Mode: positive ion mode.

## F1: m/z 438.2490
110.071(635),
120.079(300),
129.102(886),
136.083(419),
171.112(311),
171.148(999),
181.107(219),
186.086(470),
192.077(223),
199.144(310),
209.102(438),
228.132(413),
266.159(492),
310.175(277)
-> No confident formula. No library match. RT 3.8 min.

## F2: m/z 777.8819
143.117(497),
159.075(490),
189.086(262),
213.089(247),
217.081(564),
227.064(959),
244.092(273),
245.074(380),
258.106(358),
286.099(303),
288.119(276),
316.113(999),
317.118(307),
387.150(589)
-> Low-mass fragments fit 159.075 C6H11N2O3+. No confident formula. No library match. RT 3.8 min.

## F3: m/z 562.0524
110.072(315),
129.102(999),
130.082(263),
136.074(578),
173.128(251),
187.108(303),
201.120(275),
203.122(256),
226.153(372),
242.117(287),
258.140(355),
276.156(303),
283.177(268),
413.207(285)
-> No confident formula. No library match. RT 3.8 min.

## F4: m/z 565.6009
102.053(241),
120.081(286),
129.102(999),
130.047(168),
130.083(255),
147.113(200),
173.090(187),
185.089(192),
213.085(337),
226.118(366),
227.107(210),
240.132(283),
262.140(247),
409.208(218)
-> Low-mass fragments fit 102.053 C4H8NO2+. No confident formula. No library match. RT 3.9 min.

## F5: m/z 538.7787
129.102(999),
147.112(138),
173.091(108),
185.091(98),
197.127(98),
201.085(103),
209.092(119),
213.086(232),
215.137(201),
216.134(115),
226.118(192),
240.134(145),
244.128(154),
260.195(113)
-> Low-mass fragments fit 173.091 C7H13N2O3+. No confident formula. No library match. RT 3.8 min.

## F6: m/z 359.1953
103.053(134),
110.070(131),
120.081(585),
129.101(999),
130.086(200) <C6H12NO2+>,
147.111(137),
153.097(135),
167.079(138),
185.090(226),
199.107(179) <C9H15N2O3+ (C11H12O lost)>,
200.136(174),
225.102(132) <C14H13N2O+ (C6H14O3 lost)>,
227.099(278),
244.163(162)
-> Tentative composition C20H27N2O4+. (p = 0.55). RT 3.9 min.

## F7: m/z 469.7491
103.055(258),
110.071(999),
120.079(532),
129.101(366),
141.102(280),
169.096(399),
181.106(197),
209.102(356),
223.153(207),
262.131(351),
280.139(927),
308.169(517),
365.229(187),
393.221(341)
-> Low-mass fragments fit 103.055 C8H7+. No confident formula. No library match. RT 3.9 min.

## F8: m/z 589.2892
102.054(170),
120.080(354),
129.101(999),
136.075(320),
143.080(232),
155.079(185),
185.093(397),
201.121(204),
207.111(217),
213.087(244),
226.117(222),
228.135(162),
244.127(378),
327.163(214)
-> Low-mass fragments fit 143.080 C6H11N2O2+, 102.054 C4H8NO2+. No confident formula. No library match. RT 3.9 min.

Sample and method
Source: Homo sapiens
MS platform: maXis
Preparation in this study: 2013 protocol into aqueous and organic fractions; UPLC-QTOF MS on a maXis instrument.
Method: aqueous extract, maXis
Material: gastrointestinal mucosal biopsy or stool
Dataset: Human dataset
MassIVE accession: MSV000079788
